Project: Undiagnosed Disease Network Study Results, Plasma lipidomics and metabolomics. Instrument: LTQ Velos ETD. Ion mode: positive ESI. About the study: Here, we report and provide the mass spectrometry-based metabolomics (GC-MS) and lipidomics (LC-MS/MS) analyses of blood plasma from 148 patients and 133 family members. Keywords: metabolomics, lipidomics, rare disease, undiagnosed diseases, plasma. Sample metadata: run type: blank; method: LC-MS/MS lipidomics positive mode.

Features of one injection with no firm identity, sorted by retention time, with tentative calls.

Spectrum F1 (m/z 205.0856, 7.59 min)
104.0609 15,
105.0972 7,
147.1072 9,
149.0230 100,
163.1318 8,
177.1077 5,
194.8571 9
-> Ion C12H13O3+, likely [M+H]+ of C12H12O3; structure open. Confidence 0.75.
Peaks:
104.0609: C8H8+•
149.0230: C8H5O3+

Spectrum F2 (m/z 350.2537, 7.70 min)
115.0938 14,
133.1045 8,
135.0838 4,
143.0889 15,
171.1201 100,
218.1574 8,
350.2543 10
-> Tentative formulas, best first: C18H40NOS2+ (score 0.14, explains 82%). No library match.

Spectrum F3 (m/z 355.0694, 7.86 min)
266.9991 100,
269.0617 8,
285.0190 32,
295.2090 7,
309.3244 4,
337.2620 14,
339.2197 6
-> Likely siloxane background ion. This scan alone may not settle the call. Confidence 0.93.

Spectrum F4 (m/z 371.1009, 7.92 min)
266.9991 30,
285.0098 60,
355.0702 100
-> Likely siloxane background ion. Confidence 0.95.

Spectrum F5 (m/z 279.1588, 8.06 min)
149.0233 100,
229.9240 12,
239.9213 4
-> Ion C16H23O4+, likely [M+H]+ of C16H22O4; structure open. Likely class: Benzene and substituted derivatives. Confidence 0.92.
Ranked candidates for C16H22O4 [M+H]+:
Dibutyl phthalate, CCCCOC(=O)c1ccccc1C(=O)OCCCC 0.30
Diisobutyl phthalate, CC(C)COC(=O)c1ccccc1C(=O)OCC(C)C 0.08
MEHP, CCCCC(CC)COC(=O)c1ccccc1C(=O)O 0.05
Octyl hydrogen phthalate, CCCCCCCCOC(=O)c1ccccc1C(=O)O 0.05
none of these 0.52
Peaks:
149.0233: C8H5O3+

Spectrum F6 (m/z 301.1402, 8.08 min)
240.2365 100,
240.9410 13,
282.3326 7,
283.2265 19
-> Composition C16H22NaO4+; not identified further. Another ion of the same compound would help confirm this. Much of the strong signal is not assigned to this ion.

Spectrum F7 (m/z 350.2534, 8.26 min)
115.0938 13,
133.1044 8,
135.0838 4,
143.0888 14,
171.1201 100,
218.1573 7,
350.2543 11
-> Tentative formulas, best first: C18H40NOS2+ (score 0.11, explains 82%). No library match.

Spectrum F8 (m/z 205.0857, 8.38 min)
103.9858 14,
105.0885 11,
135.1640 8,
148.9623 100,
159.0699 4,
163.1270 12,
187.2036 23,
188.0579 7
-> Tentative composition C12H13O3+. This scan alone may not settle the call. Much of the strong signal is not assigned to this ion.

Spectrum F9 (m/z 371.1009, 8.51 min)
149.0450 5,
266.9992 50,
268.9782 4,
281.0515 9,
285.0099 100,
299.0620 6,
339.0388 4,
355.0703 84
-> Likely siloxane background ion. This scan alone may not settle the call. Confidence 0.93.

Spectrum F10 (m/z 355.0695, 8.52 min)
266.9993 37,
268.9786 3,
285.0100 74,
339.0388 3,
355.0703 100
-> Likely siloxane background ion. Confidence 0.95.

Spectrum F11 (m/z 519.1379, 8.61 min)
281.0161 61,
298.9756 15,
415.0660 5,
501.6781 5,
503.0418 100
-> Likely siloxane background ion. This scan alone may not settle the call. Confidence 0.93.

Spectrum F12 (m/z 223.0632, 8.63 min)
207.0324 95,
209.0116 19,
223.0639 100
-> Likely siloxane background ion. This scan alone may not settle the call. Confidence 0.93.

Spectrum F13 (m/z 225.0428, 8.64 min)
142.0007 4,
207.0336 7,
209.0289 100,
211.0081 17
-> Likely inorganic or metal-containing ion. This scan alone may not settle the call. Confidence 0.78.

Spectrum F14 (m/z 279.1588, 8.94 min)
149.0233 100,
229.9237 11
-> Ion C16H23O4+, likely [M+H]+ of C16H22O4; structure open. Likely class: Benzene and substituted derivatives. Confidence 0.92.
Ranked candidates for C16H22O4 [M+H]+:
Dibutyl phthalate, CCCCOC(=O)c1ccccc1C(=O)OCCCC 0.30
Diisobutyl phthalate, CC(C)COC(=O)c1ccccc1C(=O)OCC(C)C 0.08
MEHP, CCCCC(CC)COC(=O)c1ccccc1C(=O)O 0.05
Octyl hydrogen phthalate, CCCCCCCCOC(=O)c1ccccc1C(=O)O 0.05
none of these 0.52
Peaks:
149.0233: C8H5O3+

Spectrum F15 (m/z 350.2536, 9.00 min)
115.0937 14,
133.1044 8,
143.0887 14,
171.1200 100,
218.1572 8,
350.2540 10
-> Tentative formulas, best first: C18H40NOS2+ (score 0.11, explains 79%). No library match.
